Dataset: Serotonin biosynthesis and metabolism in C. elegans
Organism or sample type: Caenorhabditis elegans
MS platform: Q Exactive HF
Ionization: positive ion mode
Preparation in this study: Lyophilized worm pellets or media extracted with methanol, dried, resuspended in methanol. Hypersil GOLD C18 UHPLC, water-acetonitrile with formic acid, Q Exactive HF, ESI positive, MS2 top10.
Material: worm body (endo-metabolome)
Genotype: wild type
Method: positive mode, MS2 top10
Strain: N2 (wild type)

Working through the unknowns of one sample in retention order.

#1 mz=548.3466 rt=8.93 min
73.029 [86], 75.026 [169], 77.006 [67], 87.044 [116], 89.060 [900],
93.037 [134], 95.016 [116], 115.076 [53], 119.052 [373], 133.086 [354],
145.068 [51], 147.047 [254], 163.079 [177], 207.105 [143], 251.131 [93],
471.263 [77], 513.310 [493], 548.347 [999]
Losses from the precursor: H2O + NH3 to 513.310. Low-mass fragments fit 133.086 C6H13O3+, 115.076 C6H11O2+, 89.060 C4H9O2+, 87.044 C4H7O2+, 73.029 C3H5O2+.

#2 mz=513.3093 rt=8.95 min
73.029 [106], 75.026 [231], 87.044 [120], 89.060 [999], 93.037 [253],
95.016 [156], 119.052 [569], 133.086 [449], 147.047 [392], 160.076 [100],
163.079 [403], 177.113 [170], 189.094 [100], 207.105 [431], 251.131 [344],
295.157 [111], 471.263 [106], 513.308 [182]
Losses from the precursor: C3H6 to 471.263. Low-mass fragments fit 133.086 C6H13O3+, 89.060 C4H9O2+, 87.044 C4H7O2+, 73.029 C3H5O2+. Tentative formulas, best first: C24H49O9S+ (score 0.27, explains 93%).

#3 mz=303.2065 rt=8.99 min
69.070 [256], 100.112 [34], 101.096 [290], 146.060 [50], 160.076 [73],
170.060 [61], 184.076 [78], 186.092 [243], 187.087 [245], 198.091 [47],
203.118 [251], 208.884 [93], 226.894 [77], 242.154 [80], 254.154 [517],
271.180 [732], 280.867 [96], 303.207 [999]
Tentative composition C18H27N2O2+.
Peaks:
m/z 69.070 C5H9+
m/z 100.112 C6H14N+
m/z 101.096 C6H13O+
m/z 146.060 C9H8NO+
m/z 160.076 C10H10NO+
m/z 186.092 C12H12NO+
m/z 187.087 C11H11N2O+
m/z 203.118 C12H15N2O+
m/z 242.154 C16H20NO+
m/z 254.154 C17H20NO+
m/z 271.180 C17H23N2O+
m/z 303.207 C18H27N2O2+ precursor

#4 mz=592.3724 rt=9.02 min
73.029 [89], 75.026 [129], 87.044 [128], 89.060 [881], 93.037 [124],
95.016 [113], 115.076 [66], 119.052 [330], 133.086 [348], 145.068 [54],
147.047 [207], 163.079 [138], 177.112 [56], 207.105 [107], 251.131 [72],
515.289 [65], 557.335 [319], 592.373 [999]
Tentative composition C30H50N5O7+. The call may need more than this one scan.
Peaks:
m/z 73.029 C3H5O2+
m/z 87.044 C4H7O2+
m/z 115.076 C6H11O2+
m/z 207.105 C15H13N+•
m/z 557.335 C30H45N4O6+
m/z 592.373 C30H50N5O7+ precursor

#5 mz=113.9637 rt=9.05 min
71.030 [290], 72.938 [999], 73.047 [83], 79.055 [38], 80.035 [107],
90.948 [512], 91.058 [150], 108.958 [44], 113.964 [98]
Probably not a sample metabolite as such: iron adduct ion, FeC2H4NO+.

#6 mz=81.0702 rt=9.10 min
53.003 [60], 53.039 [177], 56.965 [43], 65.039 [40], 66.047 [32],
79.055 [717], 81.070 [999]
Composition C6H9+; not identified further.

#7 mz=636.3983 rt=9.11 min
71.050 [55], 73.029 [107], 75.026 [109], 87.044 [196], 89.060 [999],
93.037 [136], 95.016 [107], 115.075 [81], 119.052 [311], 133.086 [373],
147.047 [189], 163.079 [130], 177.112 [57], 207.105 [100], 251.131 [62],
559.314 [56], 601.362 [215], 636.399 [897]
Losses from the precursor: H2O + NH3 to 601.362. Low-mass fragments fit 133.086 C6H13O3+, 115.075 C6H11O2+, 89.060 C4H9O2+, 87.044 C4H7O2+, 73.029 C3H5O2+, 71.050 C4H7O+.

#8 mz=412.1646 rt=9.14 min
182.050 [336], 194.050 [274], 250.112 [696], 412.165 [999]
C17H26N5O5S+; most likely C17H25N5O5S as [M+H]+. No structure assigned.
Possible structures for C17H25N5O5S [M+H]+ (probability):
CSc1nc(NCC=C(C)C)c2ncn(C3OC(CO)C(O)C(O)C3O)c2n1 (in silico) (21%)
something else (79%)
Peaks:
m/z 182.050 C6H8N5S+
m/z 194.050 C7H8N5S+
m/z 250.112 C11H16N5S+
m/z 412.165 C17H26N5O5S+ precursor

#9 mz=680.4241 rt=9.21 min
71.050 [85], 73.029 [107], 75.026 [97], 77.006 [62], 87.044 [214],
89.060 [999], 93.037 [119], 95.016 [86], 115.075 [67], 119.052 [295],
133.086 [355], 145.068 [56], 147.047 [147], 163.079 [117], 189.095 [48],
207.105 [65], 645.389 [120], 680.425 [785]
Losses from the precursor: H2O + NH3 to 645.389. Low-mass fragments fit 133.086 C6H13O3+, 115.075 C6H11O2+, 89.060 C4H9O2+, 87.044 C4H7O2+, 73.029 C3H5O2+, 71.050 C4H7O+.

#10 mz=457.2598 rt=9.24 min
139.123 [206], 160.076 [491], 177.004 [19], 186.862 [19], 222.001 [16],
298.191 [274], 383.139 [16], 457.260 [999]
Tentative composition C28H33N4O2+.
Peaks:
m/z 139.123 C8H15N2+
m/z 160.076 C10H10NO+
m/z 298.191 C18H24N3O+
m/z 457.260 C28H33N4O2+ precursor

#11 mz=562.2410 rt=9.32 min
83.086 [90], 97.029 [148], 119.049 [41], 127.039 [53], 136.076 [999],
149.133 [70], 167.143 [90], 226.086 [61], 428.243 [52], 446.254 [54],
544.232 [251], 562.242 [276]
Losses from the precursor: H2O to 544.232. Tentative formulas, best first: C30H37NNaO8+ (score 0.56, explains 100%); C27H41KNO9+ (score 0.12, explains 100%). The first would be C30H37NO8 as [M+Na]+. Under C30H37NNaO8+: assigned ions: 544.232 C30H35NNaO7+, 428.243 C25H34NO5+, 226.086 C14H12NO2+, 167.143 C11H19O+, 149.133 C11H17+, 136.076 C8H10NO+, 127.039 C6H7O3+, 119.049 C8H7O+, 97.029 C5H5O2+, 83.086 C6H11+.

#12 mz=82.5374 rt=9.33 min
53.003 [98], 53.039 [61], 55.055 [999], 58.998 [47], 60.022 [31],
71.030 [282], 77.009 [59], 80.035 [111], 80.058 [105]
Unassigned.

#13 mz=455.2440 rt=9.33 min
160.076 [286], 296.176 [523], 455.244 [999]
Tentative formulas, best first: C28H31N4O2+ (score 0.32, explains 64%).

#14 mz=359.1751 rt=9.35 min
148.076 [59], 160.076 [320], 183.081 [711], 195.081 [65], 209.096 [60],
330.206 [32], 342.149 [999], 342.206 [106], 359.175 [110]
[M+H]+ of C23H22N2O2; best candidate, uncertain: 3-[2-[(3-phenoxyphenyl)methylamino]ethyl]-1H-indol-5-ol, Oc1ccc2[nH]cc(CCNCc3cccc(Oc4ccccc4)c3)c2c1.
Possible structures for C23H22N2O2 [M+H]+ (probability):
3-[2-[(3-phenoxyphenyl)methylamino]ethyl]-1H-indol-5-ol, Oc1ccc2[nH]cc(CCNCc3cccc(Oc4ccccc4)c3)c2c1 (58%)
2-[5-[(3-phenoxyphenyl)methoxy]-1H-indol-3-yl]ethanamine, NCCc1c[nH]c2ccc(OCc3cccc(Oc4ccccc4)c3)cc12 (6%)
2-[5-[(2-phenoxyphenyl)methoxy]-1H-indol-3-yl]ethanamine, NCCc1c[nH]c2ccc(OCc3ccccc3Oc3ccccc3)cc12 (5%)
something else (31%)
Peaks:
m/z 148.076 C9H10NO+
m/z 160.076 C10H10NO+
m/z 183.081 C13H11O+
m/z 195.081 C14H11O+
m/z 209.096 C15H13O+
m/z 342.149 C23H20NO2+
m/z 359.175 C23H23N2O2+ precursor

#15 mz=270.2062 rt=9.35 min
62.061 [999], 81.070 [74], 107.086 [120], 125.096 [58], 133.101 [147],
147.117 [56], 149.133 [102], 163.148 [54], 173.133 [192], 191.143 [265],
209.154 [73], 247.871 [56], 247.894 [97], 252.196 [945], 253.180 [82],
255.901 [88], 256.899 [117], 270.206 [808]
A weak lead: NAE 13:2;O, C15H27NO3, [M+H]+.
Peaks:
m/z 62.061 C2H8NO+
m/z 81.070 C6H9+
m/z 107.086 C8H11+
m/z 125.096 C8H13O+
m/z 133.101 C10H13+
m/z 147.117 C11H15+
m/z 149.133 C11H17+
m/z 163.148 C12H19+
m/z 173.133 C13H17+
m/z 191.143 C13H19O+
m/z 209.154 C13H21O2+
m/z 252.196 C15H26NO2+
m/z 253.180 C15H25O3+
m/z 270.206 C15H28NO3+ precursor

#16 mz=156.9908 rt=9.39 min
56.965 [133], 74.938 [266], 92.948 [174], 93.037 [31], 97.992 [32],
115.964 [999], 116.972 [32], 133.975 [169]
Reads as inorganic or metal-containing ion.

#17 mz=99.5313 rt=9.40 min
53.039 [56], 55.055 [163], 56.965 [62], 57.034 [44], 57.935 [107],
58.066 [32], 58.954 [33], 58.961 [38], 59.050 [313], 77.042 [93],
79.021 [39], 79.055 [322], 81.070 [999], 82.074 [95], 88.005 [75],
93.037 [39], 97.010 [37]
Unknown.

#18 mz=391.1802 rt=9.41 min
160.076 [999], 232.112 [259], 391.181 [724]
Tentative formulas, best first: C27H23N2O+ (score 0.74, explains 84%). The first would be C27H22N2O as [M+H]+. Under C27H23N2O+: peaks explained: 232.112 C17H14N+, 160.076 C10H10NO+.

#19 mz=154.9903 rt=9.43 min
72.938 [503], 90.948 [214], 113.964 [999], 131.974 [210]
Reads as inorganic or metal-containing ion.

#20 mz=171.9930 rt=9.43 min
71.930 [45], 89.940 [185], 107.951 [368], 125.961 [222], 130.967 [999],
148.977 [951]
Reads as inorganic or metal-containing ion.

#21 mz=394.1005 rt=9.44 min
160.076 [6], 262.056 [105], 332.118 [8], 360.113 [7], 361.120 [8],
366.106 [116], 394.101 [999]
Losses from the precursor: CO to 366.106. Tentative formulas, best first: C24H16N3OS+ (score 0.60, explains 100%). The first would be C24H15N3OS as [M+H]+. Under C24H16N3OS+: main product ions: 366.106 C23H16N3S+, 360.113 C24H14N3O+, 332.118 C23H14N3+.

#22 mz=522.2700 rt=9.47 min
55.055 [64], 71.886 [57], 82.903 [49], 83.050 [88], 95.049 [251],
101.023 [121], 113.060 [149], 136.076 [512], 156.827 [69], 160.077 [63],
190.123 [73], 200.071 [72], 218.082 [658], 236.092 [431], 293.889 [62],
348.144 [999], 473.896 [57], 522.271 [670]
[M+H-H2O]+ of C27H41NO10; a weak lead is osas#10, CC(CCCCCCC(=O)O)OC1OC(C)C(OC(=O)CCC(=O)NCC(O)c2ccc(O)cc2)CC1O or something close to it.
Possible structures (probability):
osas#10, CC(CCCCCCC(=O)O)OC1OC(C)C(OC(=O)CCC(=O)NCC(O)c2ccc(O)cc2)CC1O as [M+H-H2O]+ (36%)
CC(CCCCCCC(=O)O)OC1OC(C)C(OC(=O)CCC(=O)NC=Cc2ccc(O)cc2)CC1O as [M+H]+ (in silico) (3%)
something else (61%)
Peaks:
m/z 55.055 C4H7+
m/z 83.050 C5H7O+
m/z 95.049 C6H7O+
m/z 101.023 C4H5O3+
m/z 113.060 C6H9O2+
m/z 136.076 C8H10NO+
m/z 160.077 C10H10NO+
m/z 190.123 C12H16NO+
m/z 200.071 C12H10NO2+
m/z 218.082 C12H12NO3+
m/z 236.092 C12H14NO4+
m/z 348.144 C18H22NO6+
m/z 522.271 C27H40NO9+ precursor

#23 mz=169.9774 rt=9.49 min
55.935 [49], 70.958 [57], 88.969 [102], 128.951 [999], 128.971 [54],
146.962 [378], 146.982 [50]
Reads as inorganic or metal-containing ion.

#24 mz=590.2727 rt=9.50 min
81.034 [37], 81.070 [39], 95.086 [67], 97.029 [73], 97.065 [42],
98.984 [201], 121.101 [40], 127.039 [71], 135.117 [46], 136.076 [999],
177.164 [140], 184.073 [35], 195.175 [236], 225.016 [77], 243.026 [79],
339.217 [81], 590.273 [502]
C27H45NO11P+; most likely C27H44NO11P as [M+H]+. No structure assigned.
Possible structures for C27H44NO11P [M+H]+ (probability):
CCCCCCCC1CC1CCC(=O)OC1C(Oc2ccc(C(O)CN)cc2)OC(CO)C(O)C1OP(=O)(O)O (10%)
something else (90%)
Peaks:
m/z 95.086 C7H11+
m/z 97.029 C5H5O2+
m/z 97.065 C6H9O+
m/z 98.984 H4O4P+
m/z 127.039 C6H7O3+
m/z 135.117 C10H15+
m/z 136.076 C8H10NO+
m/z 177.164 C13H21+
m/z 195.175 C13H23O+
m/z 225.016 C6H10O7P+
m/z 243.026 C6H12O8P+
m/z 339.217 C19H31O5+
m/z 590.273 C27H45NO11P+ precursor

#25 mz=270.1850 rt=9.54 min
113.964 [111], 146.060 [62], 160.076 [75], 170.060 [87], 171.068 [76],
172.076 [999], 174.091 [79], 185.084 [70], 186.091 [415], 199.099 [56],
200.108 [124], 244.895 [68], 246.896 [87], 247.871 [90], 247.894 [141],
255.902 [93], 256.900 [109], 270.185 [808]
C18H24NO+; most likely C18H23NO as [M+H]+. No structure assigned.
Peaks:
m/z 146.060 C9H8NO+
m/z 160.076 C10H10NO+
m/z 170.060 C11H8NO+
m/z 172.076 C11H10NO+
m/z 174.091 C11H12NO+
m/z 186.091 C12H12NO+
m/z 200.108 C13H14NO+
m/z 270.185 C18H24NO+ precursor
